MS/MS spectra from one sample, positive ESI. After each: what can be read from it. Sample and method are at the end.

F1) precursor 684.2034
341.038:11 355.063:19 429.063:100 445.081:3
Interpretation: Reads as siloxane background ion. A better scan would help confirm this. Observed at 21.5 min.

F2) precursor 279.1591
149.024:100[C8H5O3+] 279.156:10[precursor]
Interpretation: Likely formula C16H22O4 ([M+H]+, ion C16H23O4+). Likely class: Benzene and substituted derivatives. Observed at 21.0 min.
Chance of each structure for C16H22O4 [M+H]+: 0.30 Dibutyl phthalate, CCCCOC(=O)c1ccccc1C(=O)OCCCC; 0.07 Octyl hydrogen phthalate, CCCCCCCCOC(=O)c1ccccc1C(=O)O; 0.06 Diisobutyl phthalate, CC(C)COC(=O)c1ccccc1C(=O)OCC(C)C; 0.57 other

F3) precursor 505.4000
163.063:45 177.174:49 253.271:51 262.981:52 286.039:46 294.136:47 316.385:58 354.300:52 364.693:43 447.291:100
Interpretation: Ion formula probably C30H53N2O4+. A better scan would help confirm this. Observed at 21.8 min.

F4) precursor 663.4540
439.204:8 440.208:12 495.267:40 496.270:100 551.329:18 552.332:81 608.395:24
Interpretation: Tentatively Tris(2,4-di-tert-butylphenyl)phosphate, CC(C)(C)c1ccc(OP(=O)(Oc2ccc(C(C)(C)C)cc2C(C)(C)C)Oc2ccc(C(C)(C)C)cc2C(C)(C)C)c(C(C)(C)C)c1 (C42H63O4P, [M+H]+). Observed at 21.2 min.

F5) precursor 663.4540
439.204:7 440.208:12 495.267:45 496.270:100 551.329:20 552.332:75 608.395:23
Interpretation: Tentatively Tris(2,4-di-tert-butylphenyl)phosphate, CC(C)(C)c1ccc(OP(=O)(Oc2ccc(C(C)(C)C)cc2C(C)(C)C)Oc2ccc(C(C)(C)C)cc2C(C)(C)C)c(C(C)(C)C)c1 (C42H63O4P, [M+H]+). Observed at 21.0 min.

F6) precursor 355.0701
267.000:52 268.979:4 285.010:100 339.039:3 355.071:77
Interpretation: Reads as siloxane background ion. Observed at 21.6 min.

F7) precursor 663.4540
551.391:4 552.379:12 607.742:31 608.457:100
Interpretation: The ion is C42H64O4P+. A better scan would help confirm this. Much of the strong signal is not assigned to this ion. Observed at 21.0 min.

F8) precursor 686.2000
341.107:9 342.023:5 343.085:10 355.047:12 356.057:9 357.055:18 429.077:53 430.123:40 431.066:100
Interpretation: Reads as siloxane background ion. A better scan would help confirm this. Observed at 21.7 min.

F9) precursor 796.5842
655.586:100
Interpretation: The ion is C45H83NO8P+. A better scan would help confirm this. Observed at 21.9 min.

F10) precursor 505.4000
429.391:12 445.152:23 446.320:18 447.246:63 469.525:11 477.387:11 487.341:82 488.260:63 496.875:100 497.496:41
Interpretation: Ion formula probably C30H53N2O4+. A better scan would help confirm this. Observed at 21.8 min.

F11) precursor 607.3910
439.204:24[C26H32O4P+] 495.267:100[C30H40O4P+] 551.329:27[C34H48O4P+ (loss of C4H8)]
Interpretation: Likely formula C38H55O4P ([M+H]+, ion C38H56O4P+). Likely class: Organic phosphoric acids and derivatives. Observed at 21.1 min.
Chance of each structure for C38H55O4P [M+H]+: 0.16 CC(C)(C)c1ccc(OP(=O)(Oc2ccc(C(C)(C)C)cc2C(C)(C)C)Oc2ccc(C(C)(C)C)cc2C(C)(C)C)cc1 (in silico); 0.04 (2-tert-butylphenyl) bis(2,4-ditert-butylphenyl) phosphate, CC(C)(C)c1ccc(OP(=O)(Oc2ccccc2C(C)(C)C)Oc2ccc(C(C)(C)C)cc2C(C)(C)C)c(C(C)(C)C)c1; 0.80 other

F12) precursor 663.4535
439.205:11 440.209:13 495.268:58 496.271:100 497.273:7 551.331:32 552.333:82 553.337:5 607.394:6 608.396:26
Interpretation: [M+H]+ of C42H63O4P, probably Tris(2,4-di-tert-butylphenyl)phosphate, CC(C)(C)c1ccc(OP(=O)(Oc2ccc(C(C)(C)C)cc2C(C)(C)C)Oc2ccc(C(C)(C)C)cc2C(C)(C)C)c(C(C)(C)C)c1. Observed at 20.9 min.

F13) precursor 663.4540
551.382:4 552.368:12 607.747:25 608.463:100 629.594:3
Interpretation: The ion is C42H64O4P+. A better scan would help confirm this. Much of the strong signal is not assigned to this ion. Observed at 21.2 min.

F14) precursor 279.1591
149.023:100[C8H5O3+] 279.157:10[precursor]
Interpretation: Likely formula C16H22O4 ([M+H]+, ion C16H23O4+). Likely class: Benzene and substituted derivatives. Observed at 20.7 min.
Chance of each structure for C16H22O4 [M+H]+: 0.30 Dibutyl phthalate, CCCCOC(=O)c1ccccc1C(=O)OCCCC; 0.04 Octyl hydrogen phthalate, CCCCCCCCOC(=O)c1ccccc1C(=O)O; 0.04 Diisobutyl phthalate, CC(C)COC(=O)c1ccccc1C(=O)OCC(C)C; 0.62 other

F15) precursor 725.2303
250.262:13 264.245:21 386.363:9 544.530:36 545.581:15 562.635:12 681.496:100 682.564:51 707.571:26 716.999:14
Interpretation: Ion formula probably C33H41O18+. A better scan would help confirm this. Much of the strong signal is not assigned to this ion. Observed at 21.5 min.

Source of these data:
Species: Homo sapiens
Acquired on: LTQ Velos ETD
Sample: material: cerebrospinal fluid; method: lipidomics LC-MS/MS positive mode; clinical group: reference population (no known metabolic disease)
Study: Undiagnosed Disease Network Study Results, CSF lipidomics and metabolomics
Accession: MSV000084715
